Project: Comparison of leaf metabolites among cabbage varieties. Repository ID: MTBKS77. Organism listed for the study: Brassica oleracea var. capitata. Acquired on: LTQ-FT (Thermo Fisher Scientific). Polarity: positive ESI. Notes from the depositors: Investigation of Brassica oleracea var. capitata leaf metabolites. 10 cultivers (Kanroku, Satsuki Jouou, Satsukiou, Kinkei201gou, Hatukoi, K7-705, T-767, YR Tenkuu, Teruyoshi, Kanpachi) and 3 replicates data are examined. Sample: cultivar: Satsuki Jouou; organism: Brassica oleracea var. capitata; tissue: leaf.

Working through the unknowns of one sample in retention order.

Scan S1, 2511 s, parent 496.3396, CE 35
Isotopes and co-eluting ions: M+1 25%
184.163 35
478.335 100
Tentative composition C24H51NO7P+. This scan alone may not settle the call.

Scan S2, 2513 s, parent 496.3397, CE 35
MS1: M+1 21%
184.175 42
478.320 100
Tentative composition C24H51NO7P+. This scan alone may not settle the call. Much of the strong signal is not assigned to this ion.

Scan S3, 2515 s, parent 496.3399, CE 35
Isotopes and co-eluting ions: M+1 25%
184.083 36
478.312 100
Tentative composition C24H51NO7P+. This scan alone may not settle the call. Much of the strong signal is not assigned to this ion.

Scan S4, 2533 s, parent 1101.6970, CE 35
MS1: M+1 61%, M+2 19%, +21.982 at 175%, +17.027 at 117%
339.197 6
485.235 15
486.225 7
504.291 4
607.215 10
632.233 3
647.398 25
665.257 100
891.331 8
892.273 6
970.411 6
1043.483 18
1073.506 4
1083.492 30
[M+H]+ of C60H92N8O11; a weak lead is Aureobasidin A, CCC(C)C1NC(=O)C2CCCN2C(=O)C(Cc2ccccc2)N(C)C(=O)C(Cc2ccccc2)NC(=O)C(C(C)C)N(C)C(=O)C(C(C)CC)OC(=O)C(C(C)(C)O)N(C)C(=O)C(CC(C)C)NC(=O)C(C(C)C)N(C)C1=O or something close to it. This scan alone may not settle the call. (p = 0.52).
Annotated peaks: 665.257 = C32H37N6O10+
Ranked candidates for C60H92N8O11 [M+H]+: Aureobasidin A, CCC(C)C1NC(=O)C2CCCN2C(=O)C(Cc2ccccc2)N(C)C(=O)C(Cc2ccccc2)NC(=O)C(C(C)C)N(C)C(=O)C(C(C)CC)OC(=O)C(C(C)(C)O)N(C)C(=O)C(CC(C)C)NC(=O)C(C(C)C)N(C)C1=O, p=0.52 | CCC(C)C1OC(=O)C(C(C)(C)O)N(C)C(=O)C(CC(C)C)NC(=O)C(C(C)C)N(C)C(=O)C(CC(C)C)NC(=O)C2CCCN2C(=O)C(Cc2ccccc2)N(C)C(=O)C(Cc2ccccc2)NC(=O)C(C(C)C)N(C)C1=O, p=0.04 | something else, p=0.44

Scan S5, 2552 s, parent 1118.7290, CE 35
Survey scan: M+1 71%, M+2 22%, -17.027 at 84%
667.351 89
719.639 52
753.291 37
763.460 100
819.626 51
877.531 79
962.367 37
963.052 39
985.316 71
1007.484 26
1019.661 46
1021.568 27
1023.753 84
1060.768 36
Tentative composition C60H96N9O11+. This ion alone may not settle the call. (p = 0.79)

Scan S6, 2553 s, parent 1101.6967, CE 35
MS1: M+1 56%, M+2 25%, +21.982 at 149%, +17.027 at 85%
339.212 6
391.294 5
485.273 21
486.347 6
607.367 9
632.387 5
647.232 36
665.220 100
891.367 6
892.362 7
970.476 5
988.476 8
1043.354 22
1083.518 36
[M+H]+ of C60H92N8O11; a weak lead is Aureobasidin A, CCC(C)C1NC(=O)C2CCCN2C(=O)C(Cc2ccccc2)N(C)C(=O)C(Cc2ccccc2)NC(=O)C(C(C)C)N(C)C(=O)C(C(C)CC)OC(=O)C(C(C)(C)O)N(C)C(=O)C(CC(C)C)NC(=O)C(C(C)C)N(C)C1=O or something close to it. (p = 0.56).
Annotated peaks: 665.220 = C31H33N6O11+ | 647.232 = C33H35N4O10+
Ranked candidates for C60H92N8O11 [M+H]+: Aureobasidin A, CCC(C)C1NC(=O)C2CCCN2C(=O)C(Cc2ccccc2)N(C)C(=O)C(Cc2ccccc2)NC(=O)C(C(C)C)N(C)C(=O)C(C(C)CC)OC(=O)C(C(C)(C)O)N(C)C(=O)C(CC(C)C)NC(=O)C(C(C)C)N(C)C1=O, p=0.56 | CCC(C)C1OC(=O)C(C(C)(C)O)N(C)C(=O)C(CC(C)C)NC(=O)C(C(C)C)N(C)C(=O)C(CC(C)C)NC(=O)C2CCCN2C(=O)C(Cc2ccccc2)N(C)C(=O)C(Cc2ccccc2)NC(=O)C(C(C)C)N(C)C1=O, p=0.06 | something else, p=0.38

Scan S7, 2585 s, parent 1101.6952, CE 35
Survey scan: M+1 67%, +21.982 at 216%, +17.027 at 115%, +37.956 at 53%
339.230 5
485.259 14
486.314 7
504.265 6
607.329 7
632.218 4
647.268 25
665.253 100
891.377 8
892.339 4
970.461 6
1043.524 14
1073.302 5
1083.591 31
[M+H]+ of C60H92N8O11; a weak lead is Aureobasidin A, CCC(C)C1NC(=O)C2CCCN2C(=O)C(Cc2ccccc2)N(C)C(=O)C(Cc2ccccc2)NC(=O)C(C(C)C)N(C)C(=O)C(C(C)CC)OC(=O)C(C(C)(C)O)N(C)C(=O)C(CC(C)C)NC(=O)C(C(C)C)N(C)C1=O or something close to it. This scan alone may not settle the call. (p = 0.52).
Annotated peaks: 665.253 = C32H37N6O10+
Ranked candidates for C60H92N8O11 [M+H]+: Aureobasidin A, CCC(C)C1NC(=O)C2CCCN2C(=O)C(Cc2ccccc2)N(C)C(=O)C(Cc2ccccc2)NC(=O)C(C(C)C)N(C)C(=O)C(C(C)CC)OC(=O)C(C(C)(C)O)N(C)C(=O)C(CC(C)C)NC(=O)C(C(C)C)N(C)C1=O, p=0.52 | CCC(C)C1OC(=O)C(C(C)(C)O)N(C)C(=O)C(CC(C)C)NC(=O)C(C(C)C)N(C)C(=O)C(CC(C)C)NC(=O)C2CCCN2C(=O)C(Cc2ccccc2)N(C)C(=O)C(Cc2ccccc2)NC(=O)C(C(C)C)N(C)C1=O, p=0.09 | CCC(C)C1NC(=O)C2CCCN2C(=O)C(Cc2ccccc2)N(C)C(=O)C(Cc2ccccc2)NC(=O)C(C(C)C)N(C)C(=O)C(C(C)CC)OC(=O)C(C(O)CC)N(C)C(=O)C(CC(C)C)NC(=O)C(C(C)C)N(C)C1=O, p=0.04 | CCC(C)C1N=C(O)C2CCCN2C(=O)C(C(O)c2ccccc2)N(C)C(=O)C(Cc2ccccc2)N=C(O)C(C(C)C)N(C)C(=O)C(C(C)CC)OC(=O)C(C(C)C)N(C)C(=O)C(CC(C)C)N=C(O)C(C(C)C)N(C)C1=O, p=0.04 | something else, p=0.31

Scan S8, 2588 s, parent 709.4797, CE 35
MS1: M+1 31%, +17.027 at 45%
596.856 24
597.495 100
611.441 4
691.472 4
Tentative composition C40H70O8P+.

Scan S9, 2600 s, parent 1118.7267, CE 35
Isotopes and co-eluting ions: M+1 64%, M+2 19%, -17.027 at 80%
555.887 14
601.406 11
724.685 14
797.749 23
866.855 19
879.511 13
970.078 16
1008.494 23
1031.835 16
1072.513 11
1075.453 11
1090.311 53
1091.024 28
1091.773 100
Tentative composition C60H96N9O11+. This ion alone may not settle the call. Much of the strong signal is not assigned to this ion.

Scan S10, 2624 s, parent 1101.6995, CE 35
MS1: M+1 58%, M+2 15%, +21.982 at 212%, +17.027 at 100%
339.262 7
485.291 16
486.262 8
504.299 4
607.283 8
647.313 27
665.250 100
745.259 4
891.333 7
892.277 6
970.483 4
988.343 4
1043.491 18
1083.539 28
[M+H]+ of C60H92N8O11; a weak lead is Aureobasidin A, CCC(C)C1NC(=O)C2CCCN2C(=O)C(Cc2ccccc2)N(C)C(=O)C(Cc2ccccc2)NC(=O)C(C(C)C)N(C)C(=O)C(C(C)CC)OC(=O)C(C(C)(C)O)N(C)C(=O)C(CC(C)C)NC(=O)C(C(C)C)N(C)C1=O or something close to it. This scan alone may not settle the call. (p = 0.52).
Annotated peaks: 665.250 = C33H37N4O11+
Ranked candidates for C60H92N8O11 [M+H]+: Aureobasidin A, CCC(C)C1NC(=O)C2CCCN2C(=O)C(Cc2ccccc2)N(C)C(=O)C(Cc2ccccc2)NC(=O)C(C(C)C)N(C)C(=O)C(C(C)CC)OC(=O)C(C(C)(C)O)N(C)C(=O)C(CC(C)C)NC(=O)C(C(C)C)N(C)C1=O, p=0.52 | CCC(C)C1OC(=O)C(C(C)(C)O)N(C)C(=O)C(CC(C)C)NC(=O)C(C(C)C)N(C)C(=O)C(CC(C)C)NC(=O)C2CCCN2C(=O)C(Cc2ccccc2)N(C)C(=O)C(Cc2ccccc2)NC(=O)C(C(C)C)N(C)C1=O, p=0.08 | CCC(C)C1NC(=O)C2CCCN2C(=O)C(Cc2ccccc2)N(C)C(=O)C(Cc2ccccc2)NC(=O)C(C(C)C)N(C)C(=O)C(C(C)CC)OC(=O)C(C(O)CC)N(C)C(=O)C(CC(C)C)NC(=O)C(C(C)C)N(C)C1=O, p=0.03 | something else, p=0.37

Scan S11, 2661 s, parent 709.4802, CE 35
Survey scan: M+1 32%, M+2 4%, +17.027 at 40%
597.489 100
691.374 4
Tentative composition C40H70O8P+. (p = 0.57).
Annotated peaks: 597.489 = C39H65O4+ (CH5O4P lost)
Ranked candidates for C40H69O8P [M+H]+: CCC=CCC=CCC=CCCCCCCCCCC(=O)OC(COC(=O)CCCCCCCC=CCC=CCCC)COP(=O)(O)OC, p=0.16 | CCC=CCC=CCC=CCC=CCCCCCCCCC(=O)OC(COC(=O)CCCCCCCC=CCCCC)COP(=O)(O)OC, p=0.07 | CCC=CCC=CCC=CCC=CCCCCCCC(=O)OC(COC(=O)CCCCCCCC=CCCCCCC)COP(=O)(O)OC, p=0.07 | CCC=CCC=CCC=CCCCCCC(=O)OC(COC(=O)CCCCCCCCCC=CCC=CCCCCC)COP(=O)(O)OC, p=0.07 | CCC=CCC=CCC=CCCCCCCCC(=O)OC(COC(=O)CCCCCCCC=CCC=CCCCCC)COP(=O)(O)OC, p=0.05 | something else, p=0.58

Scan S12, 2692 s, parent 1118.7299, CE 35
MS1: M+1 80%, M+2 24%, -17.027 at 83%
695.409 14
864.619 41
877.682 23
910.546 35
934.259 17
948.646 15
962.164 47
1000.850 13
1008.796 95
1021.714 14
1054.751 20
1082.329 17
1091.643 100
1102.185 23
Tentative composition C60H96N9O11+. This ion alone may not settle the call. Much of the strong signal is not assigned to this ion.

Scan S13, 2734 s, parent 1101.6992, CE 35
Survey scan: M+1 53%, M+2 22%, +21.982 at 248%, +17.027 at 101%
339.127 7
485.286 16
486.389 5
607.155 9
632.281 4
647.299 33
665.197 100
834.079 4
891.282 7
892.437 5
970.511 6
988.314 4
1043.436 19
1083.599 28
[M+H]+ of C60H92N8O11; a weak lead is Aureobasidin A, CCC(C)C1NC(=O)C2CCCN2C(=O)C(Cc2ccccc2)N(C)C(=O)C(Cc2ccccc2)NC(=O)C(C(C)C)N(C)C(=O)C(C(C)CC)OC(=O)C(C(C)(C)O)N(C)C(=O)C(CC(C)C)NC(=O)C(C(C)C)N(C)C1=O or something close to it. (p = 0.56).
Annotated peaks: 665.197 = C29H29N8O11+ | 607.155 = C26H23N8O10+
Ranked candidates for C60H92N8O11 [M+H]+: Aureobasidin A, CCC(C)C1NC(=O)C2CCCN2C(=O)C(Cc2ccccc2)N(C)C(=O)C(Cc2ccccc2)NC(=O)C(C(C)C)N(C)C(=O)C(C(C)CC)OC(=O)C(C(C)(C)O)N(C)C(=O)C(CC(C)C)NC(=O)C(C(C)C)N(C)C1=O, p=0.56 | something else, p=0.44

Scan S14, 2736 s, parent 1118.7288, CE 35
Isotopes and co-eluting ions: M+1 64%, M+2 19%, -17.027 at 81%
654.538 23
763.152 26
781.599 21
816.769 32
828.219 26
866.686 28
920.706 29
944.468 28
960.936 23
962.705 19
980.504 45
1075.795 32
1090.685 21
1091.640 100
Tentative composition C60H96N9O11+. This ion alone may not settle the call. Much of the strong signal is not assigned to this ion.

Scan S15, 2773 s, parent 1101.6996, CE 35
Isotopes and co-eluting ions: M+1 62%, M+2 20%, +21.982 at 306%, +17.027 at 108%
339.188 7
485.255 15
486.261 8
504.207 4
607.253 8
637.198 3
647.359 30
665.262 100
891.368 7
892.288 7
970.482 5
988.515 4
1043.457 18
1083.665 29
[M+H]+ of C60H92N8O11; a weak lead is Aureobasidin A, CCC(C)C1NC(=O)C2CCCN2C(=O)C(Cc2ccccc2)N(C)C(=O)C(Cc2ccccc2)NC(=O)C(C(C)C)N(C)C(=O)C(C(C)CC)OC(=O)C(C(C)(C)O)N(C)C(=O)C(CC(C)C)NC(=O)C(C(C)C)N(C)C1=O or something close to it. This scan alone may not settle the call. (p = 0.52).
Ranked candidates for C60H92N8O11 [M+H]+: Aureobasidin A, CCC(C)C1NC(=O)C2CCCN2C(=O)C(Cc2ccccc2)N(C)C(=O)C(Cc2ccccc2)NC(=O)C(C(C)C)N(C)C(=O)C(C(C)CC)OC(=O)C(C(C)(C)O)N(C)C(=O)C(CC(C)C)NC(=O)C(C(C)C)N(C)C1=O, p=0.52 | CCC(C)C1OC(=O)C(C(C)(C)O)N(C)C(=O)C(CC(C)C)NC(=O)C(C(C)C)N(C)C(=O)C(CC(C)C)NC(=O)C2CCCN2C(=O)C(Cc2ccccc2)N(C)C(=O)C(Cc2ccccc2)NC(=O)C(C(C)C)N(C)C1=O, p=0.06 | something else, p=0.42
